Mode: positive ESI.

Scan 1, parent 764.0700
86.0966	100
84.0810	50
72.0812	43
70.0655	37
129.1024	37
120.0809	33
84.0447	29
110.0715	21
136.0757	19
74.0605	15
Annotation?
Low-mass fragments fit 136.0757 C8H10NO+, 120.0809 C8H10N+, 110.0715 C5H8N3+, 86.0966 C5H12N+, 84.0810 C5H10N+, 84.0447 C4H6NO+, 74.0605 C3H8NO+, 72.0812 C4H10N+, 70.0655 C4H8N+. It comes off at 4.8 min.

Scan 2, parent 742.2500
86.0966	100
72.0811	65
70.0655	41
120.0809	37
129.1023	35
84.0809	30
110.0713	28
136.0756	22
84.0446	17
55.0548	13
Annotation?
Candidate ion formulas, none certain: C28H44N3O20+ (score 0.11, explains 98%). Low-mass fragments fit 136.0756 C8H10NO+, 120.0809 C8H10N+, 110.0713 C5H8N3+, 86.0966 C5H12N+, 84.0809 C5H10N+, 84.0446 C4H6NO+, 72.0811 C4H10N+, 70.0655 C4H8N+, 55.0548 C4H7+. It comes off at 5.2 min.

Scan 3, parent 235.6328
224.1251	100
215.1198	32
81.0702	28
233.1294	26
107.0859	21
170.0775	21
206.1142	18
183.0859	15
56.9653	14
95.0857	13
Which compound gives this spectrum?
Unknown. It comes off at 5.0 min.

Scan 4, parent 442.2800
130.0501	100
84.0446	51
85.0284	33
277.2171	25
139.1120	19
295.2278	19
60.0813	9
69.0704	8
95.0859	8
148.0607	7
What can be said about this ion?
C23H40NO7+; most likely C23H39NO7 as [M+H]+. No structure assigned. Likely class: Carboxylic acids and derivatives. (p = 0.87). It comes off at 4.9 min.
Assigned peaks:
  60.0813 C3H10N+
  69.0704 C5H9+
  84.0446 C4H6NO+
  85.0284 C4H5O2+
  95.0859 C7H11+
  130.0501 C5H8NO3+
  139.1120 C9H15O+
  148.0607 C5H10NO4+
  277.2171 C18H29O2+
  295.2278 C18H31O3+

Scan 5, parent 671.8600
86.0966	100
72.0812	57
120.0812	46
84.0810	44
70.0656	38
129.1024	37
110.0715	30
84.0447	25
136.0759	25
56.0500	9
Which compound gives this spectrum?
Low-mass fragments fit 136.0759 C8H10NO+, 120.0812 C8H10N+, 110.0715 C5H8N3+, 86.0966 C5H12N+, 84.0810 C5H10N+, 84.0447 C4H6NO+, 72.0812 C4H10N+, 70.0656 C4H8N+, 56.0500 C3H6N+. It comes off at 4.9 min.

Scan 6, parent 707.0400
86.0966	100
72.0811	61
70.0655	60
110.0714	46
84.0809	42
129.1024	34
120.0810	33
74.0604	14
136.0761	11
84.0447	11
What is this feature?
Low-mass fragments fit 136.0761 C8H10NO+, 120.0810 C8H10N+, 110.0714 C5H8N3+, 86.0966 C5H12N+, 84.0809 C5H10N+, 84.0447 C4H6NO+, 74.0604 C3H8NO+, 72.0811 C4H10N+, 70.0655 C4H8N+. It comes off at 4.6 min.

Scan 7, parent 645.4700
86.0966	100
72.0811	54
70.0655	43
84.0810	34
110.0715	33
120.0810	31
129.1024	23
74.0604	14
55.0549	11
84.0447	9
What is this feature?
Candidate ion formulas, none certain: C35H61N6O5+ (score 0.23, explains 96%). Low-mass fragments fit 120.0810 C8H10N+, 110.0715 C5H8N3+, 86.0966 C5H12N+, 84.0810 C5H10N+, 84.0447 C4H6NO+, 74.0604 C3H8NO+, 72.0811 C4H10N+, 70.0655 C4H8N+, 55.0549 C4H7+. It comes off at 4.6 min.

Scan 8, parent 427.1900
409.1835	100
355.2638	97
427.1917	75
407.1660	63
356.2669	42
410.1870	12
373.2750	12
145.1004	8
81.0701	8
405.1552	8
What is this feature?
Low-mass fragments fit 81.0701 C6H9+. It comes off at 5.0 min.

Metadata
Source: Mus musculus
Instrument: Q Exactive
Study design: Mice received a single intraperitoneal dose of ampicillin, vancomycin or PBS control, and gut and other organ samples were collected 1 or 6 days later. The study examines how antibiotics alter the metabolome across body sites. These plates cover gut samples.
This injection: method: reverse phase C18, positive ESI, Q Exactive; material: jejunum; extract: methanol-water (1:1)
Data set: ABX 3D Mouse Plates 1-16
Keywords: 3DMouse
Repository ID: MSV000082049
